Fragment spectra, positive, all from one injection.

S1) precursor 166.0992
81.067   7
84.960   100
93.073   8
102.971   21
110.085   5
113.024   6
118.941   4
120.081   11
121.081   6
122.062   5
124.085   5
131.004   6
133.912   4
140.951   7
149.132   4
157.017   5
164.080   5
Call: Fragments with one fitting formula: 120.081 C8H10N+. Eluted at 256 s.

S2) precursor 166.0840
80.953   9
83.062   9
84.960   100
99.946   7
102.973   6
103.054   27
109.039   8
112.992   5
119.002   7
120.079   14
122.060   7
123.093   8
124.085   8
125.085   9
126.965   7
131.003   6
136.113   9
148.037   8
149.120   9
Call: Neutral losses: CH2O2 to 120.079. Fragments with one fitting formula: 103.054 C8H7+. Eluted at 257 s.

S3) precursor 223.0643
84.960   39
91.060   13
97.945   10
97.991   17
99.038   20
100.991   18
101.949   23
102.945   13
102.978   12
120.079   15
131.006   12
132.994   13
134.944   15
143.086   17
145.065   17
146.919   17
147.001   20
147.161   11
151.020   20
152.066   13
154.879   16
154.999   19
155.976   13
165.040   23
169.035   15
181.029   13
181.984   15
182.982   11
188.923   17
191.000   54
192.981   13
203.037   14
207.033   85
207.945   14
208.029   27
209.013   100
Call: Fragments with one fitting formula: 143.086 C11H11+. Eluted at 270 s.

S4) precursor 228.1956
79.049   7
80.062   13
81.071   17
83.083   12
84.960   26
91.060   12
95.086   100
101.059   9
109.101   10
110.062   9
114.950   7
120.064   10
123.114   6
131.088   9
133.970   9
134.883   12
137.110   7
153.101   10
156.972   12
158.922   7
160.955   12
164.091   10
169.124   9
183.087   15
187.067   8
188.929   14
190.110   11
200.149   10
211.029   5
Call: The ion is C13H26NO2+. Much of the strong signal is not assigned to this ion. Eluted at 271 s.

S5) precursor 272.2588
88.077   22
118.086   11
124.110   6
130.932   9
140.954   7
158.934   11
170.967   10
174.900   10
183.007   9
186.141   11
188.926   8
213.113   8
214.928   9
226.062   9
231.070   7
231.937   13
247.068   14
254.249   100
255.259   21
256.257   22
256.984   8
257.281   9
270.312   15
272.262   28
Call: The ion is C16H34NO2+. Eluted at 272 s.

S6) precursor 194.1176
84.959   16
107.050   53 = C7H7O+ (C4H9NO lost)
107.929   5
108.052   5
118.945   8
123.965   5
131.002   4
135.044   100 = C8H7O2+ (C3H9N lost)
137.063   8
140.951   7
150.012   6
152.078   5
164.989   6
171.032   4
171.960   6
Call: The ion is C11H16NO2+. This scan alone may not settle the call. Estimated probability 0.98. Eluted at 281 s.

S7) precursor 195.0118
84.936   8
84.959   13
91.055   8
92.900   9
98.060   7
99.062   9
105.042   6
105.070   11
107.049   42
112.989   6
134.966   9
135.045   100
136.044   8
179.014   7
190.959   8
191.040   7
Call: Fragments with one fitting formula: 107.049 C7H7O+, 91.055 C7H7+. Eluted at 287 s.

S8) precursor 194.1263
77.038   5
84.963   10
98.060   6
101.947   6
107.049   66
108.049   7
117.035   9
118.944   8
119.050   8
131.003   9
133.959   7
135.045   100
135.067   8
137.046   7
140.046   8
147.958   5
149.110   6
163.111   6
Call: Fragments with one fitting formula: 98.060 C5H8NO+, 77.038 C6H5+. Eluted at 288 s.

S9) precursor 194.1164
83.929   3
98.061   5
104.011   6
106.953   7
107.048   50
108.052   11
111.060   5
120.979   4
125.969   4
131.000   6
135.044   100 = C8H7O2+ (C3H9N lost)
136.099   8
137.067   5
152.058   3
153.987   5
162.938   5
Call: The ion is C11H16NO2+. This scan alone may not settle the call. Estimated probability 0.97. Eluted at 303 s.
Candidates for C11H16NO2 [M]+, with the chance of each: (4-carboxyphenyl)methyl-trimethylazanium, C[N+](C)(C)Cc1ccc(C(=O)O)cc1 0.24 | none of these 0.76

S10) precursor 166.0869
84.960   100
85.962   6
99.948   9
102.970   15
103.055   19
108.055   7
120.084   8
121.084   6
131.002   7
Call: The ion is C9H12NO2+. This scan alone may not settle the call. Much of the strong signal is not assigned to this ion. Eluted at 321 s.

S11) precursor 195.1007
79.054   8 = C6H7+
81.043   9
84.960   26
85.949   8
95.049   32 = C6H7O+
98.057   5
101.939   6
107.030   9
107.049   32 = C7H7O+ (C4H8O2 lost)
107.084   10
108.052   13
114.943   19
121.030   36
124.112   9
135.045   100 = C8H7O2+ (C3H8O lost)
136.045   13
136.101   8
136.933   12
140.955   8
150.055   12
154.067   11
164.071   9
185.930   8
193.096   8
Call: C11H15O3+; most likely C11H14O3 as [M+H]+. No structure assigned. This scan alone may not settle the call. Estimated probability 0.75. Eluted at 330 s.

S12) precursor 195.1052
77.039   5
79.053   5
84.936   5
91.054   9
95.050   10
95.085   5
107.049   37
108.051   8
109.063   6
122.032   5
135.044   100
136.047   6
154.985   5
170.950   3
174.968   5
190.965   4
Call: Not annotated. Eluted at 333 s.

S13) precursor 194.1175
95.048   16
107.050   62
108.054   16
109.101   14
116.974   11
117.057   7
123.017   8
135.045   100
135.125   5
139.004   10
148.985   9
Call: The ion is C11H16NO2+. This scan alone may not settle the call. Eluted at 359 s.

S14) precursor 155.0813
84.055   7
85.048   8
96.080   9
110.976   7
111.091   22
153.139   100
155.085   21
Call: Tentative composition C7H11N2O2+. This scan alone may not settle the call. Much of the strong signal is not assigned to this ion. Eluted at 365 s.

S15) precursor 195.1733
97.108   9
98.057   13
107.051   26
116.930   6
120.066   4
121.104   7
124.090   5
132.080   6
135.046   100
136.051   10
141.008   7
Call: The ion is C13H23O+. This scan alone may not settle the call. Much of the strong signal is not assigned to this ion. Eluted at 371 s.

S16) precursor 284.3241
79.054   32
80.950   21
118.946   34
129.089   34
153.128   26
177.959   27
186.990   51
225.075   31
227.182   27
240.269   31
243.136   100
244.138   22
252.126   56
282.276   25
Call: Fragments with one fitting formula: 79.054 C6H7+. Eluted at 374 s.

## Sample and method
MS platform: maXis
Run type: blank
Method: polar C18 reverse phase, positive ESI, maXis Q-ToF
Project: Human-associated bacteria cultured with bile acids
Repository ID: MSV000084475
